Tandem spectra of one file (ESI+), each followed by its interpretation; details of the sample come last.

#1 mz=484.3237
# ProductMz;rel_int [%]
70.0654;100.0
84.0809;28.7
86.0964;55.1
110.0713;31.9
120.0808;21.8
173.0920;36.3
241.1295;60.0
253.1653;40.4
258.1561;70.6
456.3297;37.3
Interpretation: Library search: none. No confident formula. Precursor loses CO to 456.3297. Fragments with one fitting formula: 173.0920 C7H13N2O3+, 120.0808 C8H10N+, 110.0713 C5H8N3+, 86.0964 C5H12N+, 84.0809 C5H10N+, 70.0654 C4H8N+. Commonly read as 120.0808 (phenylalanine immonium), 110.0713 (histidine immonium), 86.0964 (leucine or isoleucine immonium), though other structures fit. It comes off at 2.6 min.

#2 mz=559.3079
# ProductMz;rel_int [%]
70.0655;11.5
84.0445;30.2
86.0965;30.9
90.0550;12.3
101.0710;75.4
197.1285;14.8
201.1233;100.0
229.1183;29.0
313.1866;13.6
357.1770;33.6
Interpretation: Likely formula C24H42N6O9 ([M+H]+, ion C24H43N6O9+). Estimated probability 0.81. It comes off at 2.7 min.
Candidates for C24H42N6O9 [M+H]+, with the chance of each: CC(C)CC(NC(=O)C(N)CC(=O)O)C(=O)NC(CCC(N)=O)C(=O)NC(CC(C)C)C(=O)NC(C)C(=O)O (in silico) 10% | other 90%
Peaks: 357.1770: C15H25N4O6+ | 229.1183: C10H17N2O4+ | 201.1233: C9H17N2O3+ | 197.1285: C10H17N2O2+ | 101.0710: C4H9N2O+ | 90.0550: C3H8NO2+ | 86.0965: C5H12N+ | 84.0445: C4H6NO+ | 70.0655: C4H8N+

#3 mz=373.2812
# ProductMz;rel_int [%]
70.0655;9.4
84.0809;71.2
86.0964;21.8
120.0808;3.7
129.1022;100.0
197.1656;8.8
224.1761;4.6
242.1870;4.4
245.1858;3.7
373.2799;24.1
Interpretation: [M+H]+ of C18H36N4O4; a weak lead is Leu-Lys-Leu, CC(C)CC(N)C(=O)NC(CCCCN)C(=O)NC(CC(C)C)C(=O)O or something close to it. Class: Polypeptides. Estimated probability 0.52. It comes off at 3.2 min.
Peaks: 373.2799: C18H37N4O4+ precursor | 242.1870: C12H24N3O2+ | 224.1761: C12H22N3O+ | 197.1656: C11H21N2O+ | 129.1022: C6H13N2O+ | 86.0964: C5H12N+ | 84.0809: C5H10N+ | 70.0655: C4H8N+

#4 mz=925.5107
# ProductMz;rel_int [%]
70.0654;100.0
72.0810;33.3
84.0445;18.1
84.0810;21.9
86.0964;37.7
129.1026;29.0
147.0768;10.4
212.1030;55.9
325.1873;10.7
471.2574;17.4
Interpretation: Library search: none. No confident formula. Fragments with one fitting formula: 147.0768 C5H11N2O3+, 129.1026 C6H13N2O+, 86.0964 C5H12N+, 84.0810 C5H10N+, 84.0445 C4H6NO+, 72.0810 C4H10N+, 70.0654 C4H8N+. Commonly read as 86.0964 (leucine or isoleucine immonium), 84.0810 (lysine or pipecolate immonium), 84.0445 (glutamate or glutamine fragment), though other structures fit. It comes off at 3.0 min.

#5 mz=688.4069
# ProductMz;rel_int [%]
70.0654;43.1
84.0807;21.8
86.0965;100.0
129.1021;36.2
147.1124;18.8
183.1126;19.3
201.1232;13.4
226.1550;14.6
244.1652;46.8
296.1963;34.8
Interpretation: Best ion formula, uncertain: C31H58N7O8S+. Estimated probability 0.71. It comes off at 2.4 min.
Candidates for C31H57N7O8S [M+H]+, with the chance of each: CCC(C)C(NC(=O)C(NC(=O)C(N)C(C)C)C(C)O)C(=O)NC(CCSC)C(=O)N1CCCC1C(=O)NC(CCCCN)C(=O)O 21% | other 79%
Peaks: 296.1963: C15H26N3O3+ | 244.1652: C11H22N3O3+ | 226.1550: C11H20N3O2+ | 201.1232: C9H17N2O3+ | 183.1126: C9H15N2O2+ | 147.1124: C6H15N2O2+ | 129.1021: C6H13N2O+ | 86.0965: C5H12N+ | 84.0807: C5H10N+ | 70.0654: C4H8N+

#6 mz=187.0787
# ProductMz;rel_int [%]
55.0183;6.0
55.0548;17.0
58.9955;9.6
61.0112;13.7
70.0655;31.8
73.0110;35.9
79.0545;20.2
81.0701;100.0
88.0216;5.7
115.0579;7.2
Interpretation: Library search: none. No confident formula. Fragments with one fitting formula: 81.0701 C6H9+, 79.0545 C6H7+, 55.0548 C4H7+, 55.0183 C3H3O+. It comes off at 2.9 min.

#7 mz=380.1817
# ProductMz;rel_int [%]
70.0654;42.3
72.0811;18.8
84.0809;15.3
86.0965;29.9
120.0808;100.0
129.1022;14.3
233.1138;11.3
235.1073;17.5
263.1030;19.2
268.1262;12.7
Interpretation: [M+H]+ of C18H25N3O6; a weak lead is Phe-Asp-Val, CC(C)C(NC(=O)C(CC(=O)O)NC(=O)C(N)Cc1ccccc1)C(=O)O or something close to it. Class: Carboxylic acids and derivatives. Estimated probability 0.67. It comes off at 2.6 min.
Candidates for C18H25N3O6 [M+H]+, with the chance of each: Phe-Asp-Val, CC(C)C(NC(=O)C(CC(=O)O)NC(=O)C(N)Cc1ccccc1)C(=O)O 67% | other 33%
Peaks: 263.1030: C13H15N2O4+ | 235.1073: C12H15N2O3+ | 233.1138: C9H17N2O5+ | 129.1022: C6H13N2O+ | 120.0808: C8H10N+ | 86.0965: C5H12N+ | 84.0809: C5H10N+ | 72.0811: C4H10N+ | 70.0654: C4H8N+

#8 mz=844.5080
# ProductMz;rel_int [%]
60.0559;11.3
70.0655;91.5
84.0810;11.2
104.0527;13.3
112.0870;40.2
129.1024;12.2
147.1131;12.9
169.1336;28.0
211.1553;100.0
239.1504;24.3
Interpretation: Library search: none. No confident formula. Fragments with one fitting formula: 169.1336 C9H17N2O+, 147.1131 C6H15N2O2+, 129.1024 C6H13N2O+, 112.0870 C5H10N3+, 84.0810 C5H10N+, 70.0655 C4H8N+. Commonly read as 70.0655 (proline immonium), though other structures fit. It comes off at 2.2 min.

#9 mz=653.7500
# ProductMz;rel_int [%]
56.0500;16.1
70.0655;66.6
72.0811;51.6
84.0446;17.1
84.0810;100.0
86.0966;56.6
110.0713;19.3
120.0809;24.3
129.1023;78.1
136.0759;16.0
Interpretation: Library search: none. No confident formula. Fragments with one fitting formula: 136.0759 C8H10NO+, 129.1023 C6H13N2O+, 120.0809 C8H10N+, 110.0713 C5H8N3+, 86.0966 C5H12N+, 84.0810 C5H10N+, 84.0446 C4H6NO+, 72.0811 C4H10N+, 70.0655 C4H8N+, 56.0500 C3H6N+. Commonly read as 136.0759 (tyrosine immonium), 120.0809 (phenylalanine immonium), 110.0713 (histidine immonium), though other structures fit. It comes off at 3.2 min.

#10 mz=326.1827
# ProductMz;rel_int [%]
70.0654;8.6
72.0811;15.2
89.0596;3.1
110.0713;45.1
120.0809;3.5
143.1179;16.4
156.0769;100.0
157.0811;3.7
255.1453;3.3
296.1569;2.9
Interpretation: [M+H]+ of C14H23N5O4; a weak lead is CC(N)C(=O)NC(C(=O)NC(Cc1cnc[nH]1)C(=O)O)C(C)C or something close to it. Class: Polypeptides. Estimated probability 0.59. It comes off at 2.2 min.
Candidates for C14H23N5O4 [M+H]+, with the chance of each: CC(N)C(=O)NC(C(=O)NC(Cc1cnc[nH]1)C(=O)O)C(C)C 59% | other 41%
Peaks: 156.0769: C6H10N3O2+ | 143.1179: C7H15N2O+ | 110.0713: C5H8N3+ | 72.0811: C4H10N+ | 70.0654: C4H8N+

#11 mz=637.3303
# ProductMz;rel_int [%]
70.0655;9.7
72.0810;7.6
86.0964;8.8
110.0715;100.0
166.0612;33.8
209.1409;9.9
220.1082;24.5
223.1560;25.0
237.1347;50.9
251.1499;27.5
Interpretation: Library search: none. No confident formula. Fragments with one fitting formula: 110.0715 C5H8N3+, 86.0964 C5H12N+, 72.0810 C4H10N+, 70.0655 C4H8N+. Commonly read as 110.0715 (histidine immonium), though other structures fit. It comes off at 2.0 min.

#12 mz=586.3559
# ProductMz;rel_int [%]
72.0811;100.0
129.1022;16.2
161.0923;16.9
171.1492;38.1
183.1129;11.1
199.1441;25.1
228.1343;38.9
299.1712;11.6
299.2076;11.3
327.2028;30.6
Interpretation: Likely formula C26H47N7O8 ([M+H]+, ion C26H48N7O8+). Estimated probability 0.71. It comes off at 2.2 min.
Peaks: 299.2076: C14H27N4O3+ | 228.1343: C10H18N3O3+ | 199.1441: C10H19N2O2+ | 183.1129: C9H15N2O2+ | 171.1492: C9H19N2O+ | 161.0923: C6H13N2O3+ | 129.1022: C6H13N2O+ | 72.0811: C4H10N+

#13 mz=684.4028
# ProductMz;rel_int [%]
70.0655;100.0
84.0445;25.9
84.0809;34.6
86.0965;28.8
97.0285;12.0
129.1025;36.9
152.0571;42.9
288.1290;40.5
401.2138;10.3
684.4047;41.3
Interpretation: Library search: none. No confident formula. Fragments with one fitting formula: 129.1025 C6H13N2O+, 97.0285 C5H5O2+, 86.0965 C5H12N+, 84.0809 C5H10N+, 84.0445 C4H6NO+, 70.0655 C4H8N+. Commonly read as 86.0965 (leucine or isoleucine immonium), 84.0809 (lysine or pipecolate immonium), 84.0445 (glutamate or glutamine fragment), though other structures fit. It comes off at 2.6 min.

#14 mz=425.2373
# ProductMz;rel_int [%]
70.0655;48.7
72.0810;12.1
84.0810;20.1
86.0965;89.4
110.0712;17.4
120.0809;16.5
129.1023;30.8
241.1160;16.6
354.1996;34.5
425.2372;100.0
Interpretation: Likely formula C18H34N4O6 ([M+Na]+, ion C18H34N4NaO6+). Estimated probability 0.84. It comes off at 2.1 min.
Candidates for C18H34N4O6 [M+Na]+, with the chance of each: CCC(C)C(NC(=O)C(NC(=O)C(N)C(C)C)C(C)O)C(=O)NC(C)C(=O)O (in silico) 6% | CCC(C)C(NC(=O)C(NC(=O)C(N)C(C)O)C(C)C)C(=O)NC(C)C(=O)O (in silico) 5% | other 89%
Peaks: 425.2372: C18H34N4NaO6+ precursor | 354.1996: C15H29N3NaO5+ loss of C3H5NO | 241.1160: C9H18N2NaO4+ | 129.1023: C6H13N2O+ | 120.0809: C8H10N+ | 110.0712: C5H8N3+ | 86.0965: C5H12N+ | 84.0810: C5H10N+ | 72.0810: C4H10N+ | 70.0655: C4H8N+

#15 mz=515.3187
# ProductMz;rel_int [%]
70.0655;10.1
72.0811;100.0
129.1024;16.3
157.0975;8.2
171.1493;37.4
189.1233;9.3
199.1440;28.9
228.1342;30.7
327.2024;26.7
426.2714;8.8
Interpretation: Likely formula C23H42N6O7 ([M+H]+, ion C23H43N6O7+). Class: Carboxylic acids and derivatives. Estimated probability 0.82. It comes off at 2.1 min.
Candidates for C23H42N6O7 [M+H]+, with the chance of each: CC(NC(=O)C(NC(=O)C(C)NC(=O)CNC(=O)C(NC(=O)C(N)C(C)C)C(C)C)C(C)C)C(=O)O (in silico) 13% | other 87%
Peaks: 426.2714: C20H36N5O5+ loss of C3H7NO2 | 327.2024: C15H27N4O4+ | 228.1342: C10H18N3O3+ | 199.1440: C10H19N2O2+ | 189.1233: C8H17N2O3+ | 171.1493: C9H19N2O+ | 157.0975: C7H13N2O2+ | 129.1024: C6H13N2O+ | 72.0811: C4H10N+ | 70.0655: C4H8N+

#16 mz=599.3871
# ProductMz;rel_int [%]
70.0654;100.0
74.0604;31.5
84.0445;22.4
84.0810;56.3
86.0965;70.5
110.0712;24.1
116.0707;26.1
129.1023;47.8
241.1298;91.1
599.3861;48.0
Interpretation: Likely formula C27H50N8O7 ([M+H]+, ion C27H51N8O7+). Class: Polypeptides. Estimated probability 0.88. It comes off at 2.6 min.
Peaks: 599.3861: C27H51N8O7+ precursor | 241.1298: C10H17N4O3+ | 129.1023: C6H13N2O+ | 116.0707: C5H10NO2+ | 110.0712: C5H8N3+ | 86.0965: C5H12N+ | 84.0810: C5H10N+ | 84.0445: C4H6NO+ | 74.0604: C3H8NO+ | 70.0654: C4H8N+

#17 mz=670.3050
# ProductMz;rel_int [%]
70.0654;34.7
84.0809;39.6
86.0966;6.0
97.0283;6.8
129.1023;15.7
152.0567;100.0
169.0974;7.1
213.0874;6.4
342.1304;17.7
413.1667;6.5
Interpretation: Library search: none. No confident formula. Fragments with one fitting formula: 169.0974 C8H13N2O2+, 129.1023 C6H13N2O+, 97.0283 C5H5O2+, 86.0966 C5H12N+, 84.0809 C5H10N+, 70.0654 C4H8N+. Commonly read as 84.0809 (lysine or pipecolate immonium), 70.0654 (proline immonium), though other structures fit. It comes off at 2.3 min.

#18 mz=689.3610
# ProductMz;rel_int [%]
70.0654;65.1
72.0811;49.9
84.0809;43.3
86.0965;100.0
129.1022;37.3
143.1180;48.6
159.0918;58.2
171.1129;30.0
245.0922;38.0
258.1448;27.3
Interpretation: Best ion formula, uncertain: C32H49N8O9+. Estimated probability 0.59. It comes off at 3.2 min.
Peaks: 258.1448: C11H20N3O4+ | 245.0922: C13H13N2O3+ | 171.1129: C8H15N2O2+ | 159.0918: C10H11N2+ | 143.1180: C7H15N2O+ | 129.1022: C6H13N2O+ | 86.0965: C5H12N+ | 84.0809: C5H10N+ | 72.0811: C4H10N+ | 70.0654: C4H8N+

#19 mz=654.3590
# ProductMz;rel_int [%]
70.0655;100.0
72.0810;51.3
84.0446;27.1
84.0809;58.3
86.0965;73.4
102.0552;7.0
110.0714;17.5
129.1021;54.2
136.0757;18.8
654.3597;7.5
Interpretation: Likely formula C31H49N7O7 ([M+Na]+, ion C31H49N7NaO7+). Class: Polypeptides. Another ion of the same compound would help confirm this. Estimated probability 0.85. It comes off at 2.8 min.
Peaks: 654.3597: C31H49N7NaO7+ precursor | 136.0757: C8H10NO+ | 129.1021: C6H13N2O+ | 110.0714: C5H8N3+ | 102.0552: C4H8NO2+ | 86.0965: C5H12N+ | 84.0809: C5H10N+ | 84.0446: C4H6NO+ | 72.0810: C4H10N+ | 70.0655: C4H8N+

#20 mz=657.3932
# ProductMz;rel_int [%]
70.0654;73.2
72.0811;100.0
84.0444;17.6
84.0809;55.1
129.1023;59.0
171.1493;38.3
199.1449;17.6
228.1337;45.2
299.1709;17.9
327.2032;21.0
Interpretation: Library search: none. No confident formula. Fragments with one fitting formula: 171.1493 C9H19N2O+, 129.1023 C6H13N2O+, 84.0809 C5H10N+, 84.0444 C4H6NO+, 72.0811 C4H10N+, 70.0654 C4H8N+. Commonly read as 84.0809 (lysine or pipecolate immonium), 84.0444 (glutamate or glutamine fragment), 70.0654 (proline immonium), though other structures fit. It comes off at 2.3 min.

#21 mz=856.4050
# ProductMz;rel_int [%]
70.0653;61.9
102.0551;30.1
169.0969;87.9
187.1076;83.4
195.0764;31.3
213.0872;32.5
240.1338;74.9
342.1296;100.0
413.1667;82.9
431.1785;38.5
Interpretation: Best ion formula, uncertain: C36H58N9O15+. Estimated probability 0.66. It comes off at 2.3 min.
Candidates for C36H57N9O15 [M+H]+, with the chance of each: CC(=O)NC(CO)C(=O)NC(CCC(=O)O)C(=O)NC(C(=O)NC(C)C(=O)N1CCCC1C(=O)NC(C)C(=O)NC(C)C(=O)N1CCCC1C(=O)NC(C)C(=O)O)C(C)O (in silico) 12% | other 88%
Peaks: 342.1296: C14H20N3O7+ | 240.1338: C11H18N3O3+ | 213.0872: C9H13N2O4+ | 195.0764: C9H11N2O3+ | 187.1076: C8H15N2O3+ | 169.0969: C8H13N2O2+ | 102.0551: C4H8NO2+ | 70.0653: C4H8N+

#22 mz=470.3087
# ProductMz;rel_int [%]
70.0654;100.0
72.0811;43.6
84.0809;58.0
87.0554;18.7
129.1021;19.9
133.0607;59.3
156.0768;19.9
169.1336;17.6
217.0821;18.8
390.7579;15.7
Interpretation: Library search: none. No confident formula. Fragments with one fitting formula: 169.1336 C9H17N2O+, 156.0768 C6H10N3O2+, 129.1021 C6H13N2O+, 87.0554 C3H7N2O+, 84.0809 C5H10N+, 72.0811 C4H10N+, 70.0654 C4H8N+. Commonly read as 84.0809 (lysine or pipecolate immonium), 70.0654 (proline immonium), though other structures fit. It comes off at 2.2 min.

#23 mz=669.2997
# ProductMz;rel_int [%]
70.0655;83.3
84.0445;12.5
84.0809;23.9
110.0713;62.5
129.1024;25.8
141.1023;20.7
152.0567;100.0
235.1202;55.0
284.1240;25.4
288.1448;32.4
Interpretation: Best ion formula, uncertain: C31H41N8O9+. Estimated probability 0.64. It comes off at 2.3 min.
Peaks: 284.1240: C12H18N3O5+ | 235.1202: C13H17NO3+• | 152.0567: C5H6N5O+ | 141.1023: C7H13N2O+ | 129.1024: C6H13N2O+ | 110.0713: C5H8N3+ | 84.0809: C5H10N+ | 84.0445: C4H6NO+ | 70.0655: C4H8N+

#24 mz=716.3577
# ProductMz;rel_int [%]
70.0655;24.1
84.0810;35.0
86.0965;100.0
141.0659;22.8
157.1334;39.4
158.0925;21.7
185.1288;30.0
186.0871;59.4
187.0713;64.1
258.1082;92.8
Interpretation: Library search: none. No confident formula. Fragments with one fitting formula: 158.0925 C6H12N3O2+, 157.1334 C8H17N2O+, 141.0659 C6H9N2O2+, 86.0965 C5H12N+, 84.0810 C5H10N+, 70.0655 C4H8N+. Commonly read as 86.0965 (leucine or isoleucine immonium), 84.0810 (lysine or pipecolate immonium), 70.0655 (proline immonium), though other structures fit. It comes off at 2.1 min.

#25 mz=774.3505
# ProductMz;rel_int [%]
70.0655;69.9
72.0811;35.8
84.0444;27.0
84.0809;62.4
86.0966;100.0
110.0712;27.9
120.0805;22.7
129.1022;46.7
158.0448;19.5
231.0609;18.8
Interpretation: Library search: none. No confident formula. Fragments with one fitting formula: 129.1022 C6H13N2O+, 120.0805 C8H10N+, 110.0712 C5H8N3+, 86.0966 C5H12N+, 84.0809 C5H10N+, 84.0444 C4H6NO+, 72.0811 C4H10N+, 70.0655 C4H8N+. Commonly read as 120.0805 (phenylalanine immonium), 110.0712 (histidine immonium), 86.0966 (leucine or isoleucine immonium), though other structures fit. It comes off at 3.3 min.

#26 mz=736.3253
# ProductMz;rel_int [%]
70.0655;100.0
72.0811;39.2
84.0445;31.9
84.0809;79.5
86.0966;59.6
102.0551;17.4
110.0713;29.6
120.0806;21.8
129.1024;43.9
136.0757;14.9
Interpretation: Likely formula C34H47N7O10 ([M+Na]+, ion C34H47N7NaO10+). Class: Polypeptides. Another ion of the same compound would help confirm this. Estimated probability 0.86. It comes off at 3.1 min.
Peaks: 136.0757: C8H10NO+ | 129.1024: C6H13N2O+ | 120.0806: C8H10N+ | 110.0713: C5H8N3+ | 102.0551: C4H8NO2+ | 86.0966: C5H12N+ | 84.0809: C5H10N+ | 84.0445: C4H6NO+ | 72.0811: C4H10N+ | 70.0655: C4H8N+

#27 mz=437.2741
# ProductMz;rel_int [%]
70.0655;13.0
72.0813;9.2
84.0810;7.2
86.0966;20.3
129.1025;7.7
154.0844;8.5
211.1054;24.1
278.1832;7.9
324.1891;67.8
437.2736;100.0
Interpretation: Likely formula C20H38N4O5 ([M+Na]+, ion C20H38N4NaO5+). Estimated probability 0.80. It comes off at 3.1 min.
Peaks: 437.2736: C20H38N4NaO5+ precursor | 324.1891: C14H27N3NaO4+ | 278.1832: C13H25N3NaO2+ | 211.1054: C8H16N2NaO3+ | 154.0844: C6H13NNaO2+ | 129.1025: C6H13N2O+ | 86.0966: C5H12N+ | 84.0810: C5H10N+ | 72.0813: C4H10N+ | 70.0655: C4H8N+

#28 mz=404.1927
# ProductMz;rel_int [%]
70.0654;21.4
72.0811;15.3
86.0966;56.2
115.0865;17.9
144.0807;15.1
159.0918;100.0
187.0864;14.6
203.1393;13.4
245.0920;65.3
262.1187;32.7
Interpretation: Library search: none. Ranked ion formulas (unconfirmed): C19H26N5O5+, score 0.43. Fragments with one fitting formula: 159.0918 C10H11N2+, 144.0807 C10H10N+, 115.0865 C5H11N2O+, 86.0966 C5H12N+, 72.0811 C4H10N+, 70.0654 C4H8N+. Commonly read as 159.0918 (tryptophan immonium), 86.0966 (leucine or isoleucine immonium), 70.0654 (proline immonium), though other structures fit. It comes off at 2.0 min.

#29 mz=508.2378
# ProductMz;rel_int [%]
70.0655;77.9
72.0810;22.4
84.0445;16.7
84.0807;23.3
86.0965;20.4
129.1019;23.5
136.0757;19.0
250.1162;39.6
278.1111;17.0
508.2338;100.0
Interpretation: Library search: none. No confident formula. Fragments with one fitting formula: 136.0757 C8H10NO+, 86.0965 C5H12N+, 84.0807 C5H10N+, 84.0445 C4H6NO+, 72.0810 C4H10N+, 70.0655 C4H8N+. Commonly read as 136.0757 (tyrosine immonium), 86.0965 (leucine or isoleucine immonium), 84.0807 (lysine or pipecolate immonium), though other structures fit. It comes off at 2.4 min.

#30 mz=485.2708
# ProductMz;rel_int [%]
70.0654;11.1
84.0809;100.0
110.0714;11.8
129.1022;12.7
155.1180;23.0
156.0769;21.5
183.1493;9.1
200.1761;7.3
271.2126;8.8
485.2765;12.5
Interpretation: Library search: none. No confident formula. Fragments with one fitting formula: 156.0769 C6H10N3O2+, 155.1180 C8H15N2O+, 129.1022 C6H13N2O+, 110.0714 C5H8N3+, 84.0809 C5H10N+, 70.0654 C4H8N+. Commonly read as 84.0809 (lysine or pipecolate immonium), though other structures fit. It comes off at 2.0 min.

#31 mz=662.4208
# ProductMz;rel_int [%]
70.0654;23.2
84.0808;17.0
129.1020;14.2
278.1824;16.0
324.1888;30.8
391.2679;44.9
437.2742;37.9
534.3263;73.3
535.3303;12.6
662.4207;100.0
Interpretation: Best ion formula, uncertain: C31H57N7NaO7+. Estimated probability 0.68. It comes off at 2.6 min.
Peaks: 662.4207: C31H57N7NaO7+ precursor | 534.3263: C25H45N5NaO6+ | 437.2742: C20H38N4NaO5+ | 278.1824: C10H24N5O4+ | 129.1020: C6H13N2O+ | 84.0808: C5H10N+ | 70.0654: C4H8N+

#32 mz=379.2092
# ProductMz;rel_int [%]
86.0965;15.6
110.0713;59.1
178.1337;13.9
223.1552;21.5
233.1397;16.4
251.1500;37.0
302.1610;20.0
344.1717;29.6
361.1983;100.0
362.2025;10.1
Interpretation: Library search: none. Ranked ion formulas (unconfirmed): C17H27N6O4+, score 0.77. The first would be C17H26N6O4 as [M+H]+. Under C17H27N6O4+: main product ions: 361.1983 C17H25N6O3+, 344.1717 C17H22N5O3+, 302.1610 C15H20N5O2+, 251.1500 C12H19N4O2+, 233.1397 C12H17N4O+, 223.1552 C11H19N4O+, 178.1337 C10H16N3+, 110.0713 C5H8N3+, 86.0965 C5H12N+. Precursor loses H2O to 361.1983, H2O + NH3 to 344.1717. It comes off at 2.4 min.

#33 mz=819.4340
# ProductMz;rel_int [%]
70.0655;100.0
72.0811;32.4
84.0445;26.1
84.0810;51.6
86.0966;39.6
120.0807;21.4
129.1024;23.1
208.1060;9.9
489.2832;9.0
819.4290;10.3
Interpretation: Likely formula C35H60N10O11 ([M+Na]+, ion C35H60N10NaO11+). Another ion of the same compound would help confirm this. Estimated probability 0.72. It comes off at 3.0 min.
Peaks: 819.4290: C35H60N10NaO11+ precursor | 129.1024: C6H13N2O+ | 120.0807: C8H10N+ | 86.0966: C5H12N+ | 84.0810: C5H10N+ | 84.0445: C4H6NO+ | 72.0811: C4H10N+ | 70.0655: C4H8N+

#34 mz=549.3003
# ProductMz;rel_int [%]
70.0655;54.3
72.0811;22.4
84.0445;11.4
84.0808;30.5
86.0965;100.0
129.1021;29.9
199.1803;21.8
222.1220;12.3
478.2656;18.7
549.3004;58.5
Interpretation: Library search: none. Ranked ion formulas (unconfirmed): C24H42N6NaO7+, score 0.15. Fragments with one fitting formula: 129.1021 C6H13N2O+, 86.0965 C5H12N+, 84.0808 C5H10N+, 84.0445 C4H6NO+, 72.0811 C4H10N+, 70.0655 C4H8N+. Commonly read as 86.0965 (leucine or isoleucine immonium), 84.0808 (lysine or pipecolate immonium), 70.0655 (proline immonium), though other structures fit. It comes off at 2.8 min.

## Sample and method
Species: Mus musculus
Mass spectrometer: Q Exactive
Preparation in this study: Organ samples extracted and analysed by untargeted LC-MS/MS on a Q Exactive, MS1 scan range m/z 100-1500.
Material: spleen
Sex: female
Study: ABX 3D Mouse Plates 22-28
Tags: 3DMouse
